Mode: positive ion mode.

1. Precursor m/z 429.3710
164.0829[12] "C10H12O2+•"
165.0913[100] "C10H13O2+"
166.0939[13]
205.1246[5]
Assignment: Best ion formula, uncertain: C29H49O2+. Estimated probability 0.80. RT 8.2 min.

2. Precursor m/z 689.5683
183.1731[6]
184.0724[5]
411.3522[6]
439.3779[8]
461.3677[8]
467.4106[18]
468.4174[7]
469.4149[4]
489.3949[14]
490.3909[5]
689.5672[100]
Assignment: Best ion formula, uncertain: C41H78NaO6+. Another ion of the same compound would help confirm this. RT 8.5 min.

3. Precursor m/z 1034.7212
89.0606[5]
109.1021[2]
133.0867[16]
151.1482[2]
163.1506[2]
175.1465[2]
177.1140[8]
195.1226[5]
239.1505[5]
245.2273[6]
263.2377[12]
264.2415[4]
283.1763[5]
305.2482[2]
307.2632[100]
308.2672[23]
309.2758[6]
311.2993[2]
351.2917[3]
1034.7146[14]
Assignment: Fragments with one fitting formula: 89.0606 C4H9O2+. Formula: undetermined. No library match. RT 10.2 min.

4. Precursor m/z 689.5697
95.0863[2] "C7H11+"
127.1125[4] "C8H15O+"
155.1428[2] "C10H19O+"
263.2363[2]
265.2535[2] "C18H33O+"
307.2638[7]
383.3141[9]
405.3009[5]
406.3106[2]
411.3462[7]
433.3322[3]
439.3776[4]
461.3650[2]
467.4114[11] "C29H55O4+"
468.4130[2]
469.4108[3]
489.3988[7]
495.4307[3]
523.4716[6]
524.4779[4]
545.4402[3]
689.5704[100] "C41H78NaO6+ precursor"
Assignment: C41H78NaO6+; most likely C41H78O6 as [M+Na]+. No structure assigned. Likely class: Glycerolipids. Estimated probability 0.76. RT 10.5 min.

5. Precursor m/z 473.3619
116.0519[4]
137.0609[9]
151.0744[26] "C9H11O2+"
163.0703[4]
165.0544[16] "C9H9O3+"
165.0916[30] "C10H13O2+"
167.0704[100] "C9H11O3+"
172.1149[7]
175.0781[5]
176.0826[6]
177.0918[7] "C11H13O2+"
179.0719[6]
179.1049[6]
181.0880[6]
189.0921[10] "C12H13O2+"
191.1056[6] "C12H15O2+"
193.0873[14]
203.1059[14] "C13H15O2+"
205.1221[9] "C13H17O2+"
207.1027[19] "C12H15O3+"
207.1430[4]
217.1236[14] "C14H17O2+"
221.1140[12]
235.1359[5]
291.1963[5] "C18H27O3+"
413.3390[7] "C28H45O2+ (C2H4O2 lost)"
428.3667[15] "C29H48O2+•"
429.3670[7]
431.2719[4]
431.3527[62] "C28H47O3+ (C2H2O lost)"
432.3610[20] "C28H48O3+•"
Assignment: Best ion formula, uncertain: C30H49O4+. Estimated probability 0.81. RT 10.5 min.

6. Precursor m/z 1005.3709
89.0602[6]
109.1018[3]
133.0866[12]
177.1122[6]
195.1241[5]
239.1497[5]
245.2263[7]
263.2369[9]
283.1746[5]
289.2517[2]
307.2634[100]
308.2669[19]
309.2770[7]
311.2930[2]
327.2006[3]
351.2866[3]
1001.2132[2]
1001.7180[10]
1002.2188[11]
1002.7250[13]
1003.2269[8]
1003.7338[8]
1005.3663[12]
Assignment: Fragments with one fitting formula: 89.0602 C4H9O2+. Formula: undetermined. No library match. RT 10.8 min.

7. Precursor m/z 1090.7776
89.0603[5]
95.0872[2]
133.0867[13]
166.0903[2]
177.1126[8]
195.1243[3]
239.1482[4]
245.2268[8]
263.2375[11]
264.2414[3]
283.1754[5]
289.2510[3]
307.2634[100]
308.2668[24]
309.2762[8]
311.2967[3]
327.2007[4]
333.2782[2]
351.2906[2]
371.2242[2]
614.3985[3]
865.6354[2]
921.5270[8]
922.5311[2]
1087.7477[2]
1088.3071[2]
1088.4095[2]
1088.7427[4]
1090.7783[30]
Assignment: Fragments with one fitting formula: 89.0603 C4H9O2+. Formula: undetermined. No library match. RT 11.0 min.

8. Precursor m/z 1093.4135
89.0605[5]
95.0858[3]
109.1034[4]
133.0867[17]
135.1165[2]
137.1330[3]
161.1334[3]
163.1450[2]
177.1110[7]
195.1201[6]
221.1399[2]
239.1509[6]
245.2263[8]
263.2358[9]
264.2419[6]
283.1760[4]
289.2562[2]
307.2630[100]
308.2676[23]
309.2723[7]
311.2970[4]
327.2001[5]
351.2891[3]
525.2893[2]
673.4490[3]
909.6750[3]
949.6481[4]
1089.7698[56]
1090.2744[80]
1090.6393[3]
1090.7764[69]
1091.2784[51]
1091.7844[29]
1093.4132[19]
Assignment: Fragments with one fitting formula: 89.0605 C4H9O2+. Formula: undetermined. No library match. RT 11.3 min.

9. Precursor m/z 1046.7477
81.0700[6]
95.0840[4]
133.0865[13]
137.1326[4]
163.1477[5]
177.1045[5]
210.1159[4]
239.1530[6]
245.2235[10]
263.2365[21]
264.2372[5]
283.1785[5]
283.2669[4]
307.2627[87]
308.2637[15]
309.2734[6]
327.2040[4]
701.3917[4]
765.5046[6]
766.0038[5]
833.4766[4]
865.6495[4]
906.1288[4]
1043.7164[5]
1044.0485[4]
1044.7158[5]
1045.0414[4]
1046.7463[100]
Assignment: Fragments with one fitting formula: 163.1477 C12H19+, 137.1326 C10H17+, 81.0700 C6H9+. Formula: undetermined. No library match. RT 12.9 min.

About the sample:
MS platform: maXis
Run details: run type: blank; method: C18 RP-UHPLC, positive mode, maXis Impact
Data set: GFOP - Food - Plate8 normalLQ
Keywords: Global FoodOmics, GFOP, food, beverage, liquid, metabolome
